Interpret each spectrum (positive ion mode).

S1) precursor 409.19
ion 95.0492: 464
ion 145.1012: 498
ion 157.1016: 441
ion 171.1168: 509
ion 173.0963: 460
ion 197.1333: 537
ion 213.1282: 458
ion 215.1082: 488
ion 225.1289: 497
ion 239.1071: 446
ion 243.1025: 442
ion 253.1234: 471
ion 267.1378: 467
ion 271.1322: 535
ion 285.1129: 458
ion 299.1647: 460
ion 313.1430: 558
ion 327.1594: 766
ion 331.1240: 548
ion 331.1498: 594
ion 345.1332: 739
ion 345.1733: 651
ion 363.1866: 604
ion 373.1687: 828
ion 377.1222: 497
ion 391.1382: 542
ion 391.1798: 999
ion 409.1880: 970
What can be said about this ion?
Probably not a sample metabolite as such: calcium adduct ion, CaC17H36NO5Cl+. This scan alone may not settle the call. (p = 0.79). Retention time: 5.7 min.

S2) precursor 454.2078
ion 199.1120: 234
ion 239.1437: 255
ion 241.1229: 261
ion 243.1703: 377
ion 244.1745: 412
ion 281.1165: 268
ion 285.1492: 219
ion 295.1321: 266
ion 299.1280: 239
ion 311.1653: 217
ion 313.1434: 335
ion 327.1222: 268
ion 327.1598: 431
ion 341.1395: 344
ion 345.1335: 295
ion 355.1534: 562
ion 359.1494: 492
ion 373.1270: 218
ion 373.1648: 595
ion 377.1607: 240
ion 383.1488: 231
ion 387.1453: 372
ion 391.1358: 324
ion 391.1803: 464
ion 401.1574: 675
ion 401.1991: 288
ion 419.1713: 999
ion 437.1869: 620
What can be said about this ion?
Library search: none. No confident formula. Retention time: 5.7 min.

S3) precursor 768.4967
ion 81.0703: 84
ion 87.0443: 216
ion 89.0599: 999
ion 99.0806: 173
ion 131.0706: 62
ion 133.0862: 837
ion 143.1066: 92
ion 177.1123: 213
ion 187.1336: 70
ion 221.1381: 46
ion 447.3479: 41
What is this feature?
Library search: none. No confident formula. Low-mass fragments fit 143.1066 C8H15O2+, 133.0862 C6H13O3+, 131.0706 C6H11O3+, 99.0806 C6H11O+, 89.0599 C4H9O2+, 87.0443 C4H7O2+, 81.0703 C6H9+. Retention time: 5.8 min.

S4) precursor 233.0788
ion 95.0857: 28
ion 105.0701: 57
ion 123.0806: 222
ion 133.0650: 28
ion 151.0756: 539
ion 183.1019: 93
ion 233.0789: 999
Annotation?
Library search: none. No confident formula. Low-mass fragments fit 151.0756 C9H11O2+, 123.0806 C8H11O+, 105.0701 C8H9+, 95.0857 C7H11+. Retention time: 5.7 min.

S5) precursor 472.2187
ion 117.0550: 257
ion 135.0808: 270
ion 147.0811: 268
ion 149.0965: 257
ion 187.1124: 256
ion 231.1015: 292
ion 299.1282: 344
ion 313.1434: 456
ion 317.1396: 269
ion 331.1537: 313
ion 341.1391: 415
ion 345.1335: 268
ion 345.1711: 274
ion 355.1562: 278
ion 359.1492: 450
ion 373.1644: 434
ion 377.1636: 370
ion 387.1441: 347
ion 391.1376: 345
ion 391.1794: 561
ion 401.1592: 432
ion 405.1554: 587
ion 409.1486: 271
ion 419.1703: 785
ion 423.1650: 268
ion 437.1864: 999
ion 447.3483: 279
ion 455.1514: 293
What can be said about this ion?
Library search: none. No confident formula. Low-mass fragments fit 149.0965 C10H13O+, 135.0808 C9H11O+, 117.0550 C5H9O3+. Retention time: 5.8 min.

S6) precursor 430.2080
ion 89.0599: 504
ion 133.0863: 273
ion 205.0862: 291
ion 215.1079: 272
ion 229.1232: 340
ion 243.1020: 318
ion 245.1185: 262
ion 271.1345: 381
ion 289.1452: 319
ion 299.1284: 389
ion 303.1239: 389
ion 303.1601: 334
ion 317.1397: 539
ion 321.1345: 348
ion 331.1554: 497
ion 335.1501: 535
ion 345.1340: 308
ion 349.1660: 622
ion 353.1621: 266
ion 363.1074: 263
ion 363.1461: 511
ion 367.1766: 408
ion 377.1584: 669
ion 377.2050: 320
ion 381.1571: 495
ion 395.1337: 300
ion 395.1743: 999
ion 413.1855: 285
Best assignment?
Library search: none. No confident formula. Low-mass fragments fit 133.0863 C6H13O3+, 89.0599 C4H9O2+. Retention time: 6.0 min.

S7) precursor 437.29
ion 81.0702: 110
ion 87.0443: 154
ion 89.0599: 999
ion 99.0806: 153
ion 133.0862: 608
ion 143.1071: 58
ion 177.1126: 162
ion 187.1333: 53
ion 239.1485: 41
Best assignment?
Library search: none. No confident formula. Low-mass fragments fit 143.1071 C8H15O2+, 133.0862 C6H13O3+, 99.0806 C6H11O+, 89.0599 C4H9O2+, 87.0443 C4H7O2+, 81.0702 C6H9+. Retention time: 6.0 min.

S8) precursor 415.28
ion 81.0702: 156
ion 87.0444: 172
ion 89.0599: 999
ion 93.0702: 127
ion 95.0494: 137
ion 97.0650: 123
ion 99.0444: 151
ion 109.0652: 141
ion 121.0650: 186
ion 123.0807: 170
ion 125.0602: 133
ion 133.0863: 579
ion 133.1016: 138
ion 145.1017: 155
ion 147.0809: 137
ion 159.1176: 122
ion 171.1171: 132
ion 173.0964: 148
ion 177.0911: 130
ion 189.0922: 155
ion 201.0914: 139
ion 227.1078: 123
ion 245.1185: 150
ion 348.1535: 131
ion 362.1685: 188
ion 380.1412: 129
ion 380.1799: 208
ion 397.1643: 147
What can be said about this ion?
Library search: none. No confident formula. Low-mass fragments fit 171.1171 C13H15+, 159.1176 C12H15+, 145.1017 C11H13+, 133.1016 C10H13+, 133.0863 C6H13O3+, 125.0602 C7H9O2+, 123.0807 C8H11O+, 121.0650 C8H9O+, 109.0652 C7H9O+, 99.0444 C5H7O2+, 97.0650 C6H9O+, 95.0494 C6H7O+, 93.0702 C7H9+, 89.0599 C4H9O2+, 87.0444 C4H7O2+, 81.0702 C6H9+. Retention time: 6.0 min.

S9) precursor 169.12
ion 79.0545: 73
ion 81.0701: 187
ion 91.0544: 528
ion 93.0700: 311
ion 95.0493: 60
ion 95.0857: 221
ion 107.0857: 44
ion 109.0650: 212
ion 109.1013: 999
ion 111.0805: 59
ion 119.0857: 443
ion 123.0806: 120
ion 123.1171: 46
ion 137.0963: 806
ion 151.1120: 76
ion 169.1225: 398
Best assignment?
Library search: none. No confident formula. Low-mass fragments fit 123.0806 C8H11O+, 111.0805 C7H11O+, 109.0650 C7H9O+, 95.0857 C7H11+, 95.0493 C6H7O+, 93.0700 C7H9+. Retention time: 5.8 min.

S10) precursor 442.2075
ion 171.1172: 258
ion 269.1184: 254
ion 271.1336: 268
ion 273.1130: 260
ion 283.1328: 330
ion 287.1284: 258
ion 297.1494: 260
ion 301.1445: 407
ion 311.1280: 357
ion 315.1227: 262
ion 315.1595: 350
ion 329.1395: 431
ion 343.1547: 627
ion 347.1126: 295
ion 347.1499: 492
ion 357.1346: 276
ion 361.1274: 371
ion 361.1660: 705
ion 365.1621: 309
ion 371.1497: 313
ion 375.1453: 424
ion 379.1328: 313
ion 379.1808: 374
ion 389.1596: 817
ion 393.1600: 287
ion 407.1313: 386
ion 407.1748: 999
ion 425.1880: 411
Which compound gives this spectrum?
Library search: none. No confident formula. Low-mass fragments fit 171.1172 C13H15+. Retention time: 5.7 min.

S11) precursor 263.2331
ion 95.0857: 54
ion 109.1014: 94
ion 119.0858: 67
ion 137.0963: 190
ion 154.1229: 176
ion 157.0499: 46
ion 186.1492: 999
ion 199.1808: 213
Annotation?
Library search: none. No confident formula. Retention time: 5.8 min.

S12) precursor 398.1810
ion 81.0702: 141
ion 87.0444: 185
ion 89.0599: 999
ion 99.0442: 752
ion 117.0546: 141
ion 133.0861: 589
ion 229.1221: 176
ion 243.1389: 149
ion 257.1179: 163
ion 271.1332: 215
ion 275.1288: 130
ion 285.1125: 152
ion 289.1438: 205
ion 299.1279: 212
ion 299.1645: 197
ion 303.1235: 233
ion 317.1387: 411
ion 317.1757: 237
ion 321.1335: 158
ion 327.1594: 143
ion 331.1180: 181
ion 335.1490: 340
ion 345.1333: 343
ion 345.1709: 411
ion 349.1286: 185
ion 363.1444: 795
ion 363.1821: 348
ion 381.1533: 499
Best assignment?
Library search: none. No confident formula. Low-mass fragments fit 133.0861 C6H13O3+, 117.0546 C5H9O3+, 99.0442 C5H7O2+, 89.0599 C4H9O2+, 87.0444 C4H7O2+, 81.0702 C6H9+. Retention time: 5.9 min.

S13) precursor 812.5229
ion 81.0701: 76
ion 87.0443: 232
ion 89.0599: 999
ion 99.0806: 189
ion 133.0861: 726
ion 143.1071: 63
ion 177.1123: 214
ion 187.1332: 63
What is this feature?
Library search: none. No confident formula. Low-mass fragments fit 143.1071 C8H15O2+, 133.0861 C6H13O3+, 99.0806 C6H11O+, 89.0599 C4H9O2+, 87.0443 C4H7O2+, 81.0701 C6H9+. Retention time: 5.9 min.

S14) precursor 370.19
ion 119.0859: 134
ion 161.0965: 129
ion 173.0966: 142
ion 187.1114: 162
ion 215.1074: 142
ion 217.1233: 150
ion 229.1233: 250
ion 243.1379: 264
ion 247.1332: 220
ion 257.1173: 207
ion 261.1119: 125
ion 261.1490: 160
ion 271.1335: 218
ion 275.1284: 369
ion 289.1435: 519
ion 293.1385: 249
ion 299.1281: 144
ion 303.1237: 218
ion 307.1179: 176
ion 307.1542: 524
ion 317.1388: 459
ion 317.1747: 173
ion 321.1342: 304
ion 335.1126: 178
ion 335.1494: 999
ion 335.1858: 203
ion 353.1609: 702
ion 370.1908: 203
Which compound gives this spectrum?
Probably not a sample metabolite as such: calcium adduct ion, CaC17H32NO5+. (p = 0.62). Retention time: 5.9 min.

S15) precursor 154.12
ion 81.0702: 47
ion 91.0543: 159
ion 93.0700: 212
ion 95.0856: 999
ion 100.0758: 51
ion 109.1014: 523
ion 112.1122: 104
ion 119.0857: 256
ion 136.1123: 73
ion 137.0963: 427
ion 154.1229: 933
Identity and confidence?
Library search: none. No confident formula. Low-mass fragments fit 112.1122 C7H14N+. Retention time: 5.8 min.

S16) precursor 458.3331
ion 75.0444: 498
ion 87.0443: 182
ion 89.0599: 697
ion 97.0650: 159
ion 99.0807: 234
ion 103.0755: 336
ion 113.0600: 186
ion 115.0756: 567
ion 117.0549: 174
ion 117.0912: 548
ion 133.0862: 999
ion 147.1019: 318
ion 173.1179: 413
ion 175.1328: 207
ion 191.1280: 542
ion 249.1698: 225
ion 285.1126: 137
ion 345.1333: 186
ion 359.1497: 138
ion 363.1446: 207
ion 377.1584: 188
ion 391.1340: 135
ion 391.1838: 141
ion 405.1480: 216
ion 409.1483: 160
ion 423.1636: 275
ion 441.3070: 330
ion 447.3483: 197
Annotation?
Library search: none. No confident formula. Low-mass fragments fit 173.1179 C9H17O3+, 147.1019 C7H15O3+, 133.0862 C6H13O3+, 117.0912 C6H13O2+, 117.0549 C5H9O3+, 115.0756 C6H11O2+, 113.0600 C6H9O2+, 103.0755 C5H11O2+, 99.0807 C6H11O+, 97.0650 C6H9O+, 89.0599 C4H9O2+, 87.0443 C4H7O2+, 75.0444 C3H7O2+. Retention time: 6.0 min.

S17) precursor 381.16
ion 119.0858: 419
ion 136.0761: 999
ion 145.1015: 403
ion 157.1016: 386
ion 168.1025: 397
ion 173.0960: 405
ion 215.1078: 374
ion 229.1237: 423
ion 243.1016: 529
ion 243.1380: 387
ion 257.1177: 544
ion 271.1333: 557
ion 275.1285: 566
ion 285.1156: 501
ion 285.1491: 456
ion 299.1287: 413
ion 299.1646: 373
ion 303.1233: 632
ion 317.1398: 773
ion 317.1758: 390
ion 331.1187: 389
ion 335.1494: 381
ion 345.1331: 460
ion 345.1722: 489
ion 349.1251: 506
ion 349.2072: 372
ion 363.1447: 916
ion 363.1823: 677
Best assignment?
Probably not a sample metabolite as such: calcium adduct ion, CaC15H32NO5Cl+. (p = 0.61). Retention time: 5.7 min.

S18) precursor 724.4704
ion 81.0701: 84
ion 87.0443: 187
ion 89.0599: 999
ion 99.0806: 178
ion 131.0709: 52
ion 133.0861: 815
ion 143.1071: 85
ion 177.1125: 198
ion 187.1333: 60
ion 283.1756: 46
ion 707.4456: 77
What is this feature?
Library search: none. No confident formula. Low-mass fragments fit 143.1071 C8H15O2+, 133.0861 C6H13O3+, 131.0709 C6H11O3+, 99.0806 C6H11O+, 89.0599 C4H9O2+, 87.0443 C4H7O2+, 81.0701 C6H9+. Retention time: 5.7 min.

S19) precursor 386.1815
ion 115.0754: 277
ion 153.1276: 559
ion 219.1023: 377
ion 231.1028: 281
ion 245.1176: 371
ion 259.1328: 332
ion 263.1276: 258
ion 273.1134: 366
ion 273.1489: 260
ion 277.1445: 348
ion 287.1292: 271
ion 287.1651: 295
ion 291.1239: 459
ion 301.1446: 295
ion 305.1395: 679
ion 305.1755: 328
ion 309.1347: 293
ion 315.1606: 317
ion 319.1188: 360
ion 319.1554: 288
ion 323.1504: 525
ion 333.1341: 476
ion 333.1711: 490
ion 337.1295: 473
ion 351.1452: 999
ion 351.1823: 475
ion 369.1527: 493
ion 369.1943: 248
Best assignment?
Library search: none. No confident formula. Low-mass fragments fit 153.1276 C10H17O+, 115.0754 C6H11O2+. Retention time: 5.9 min.

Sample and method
Source given for the study: environmental samples
Acquired on: Q Exactive
Preparation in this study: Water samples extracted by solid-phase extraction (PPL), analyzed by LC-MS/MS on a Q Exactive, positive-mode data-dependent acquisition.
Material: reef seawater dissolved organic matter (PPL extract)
Extract: solid-phase extraction (PPL)
Setting: coral reef, Moorea
Data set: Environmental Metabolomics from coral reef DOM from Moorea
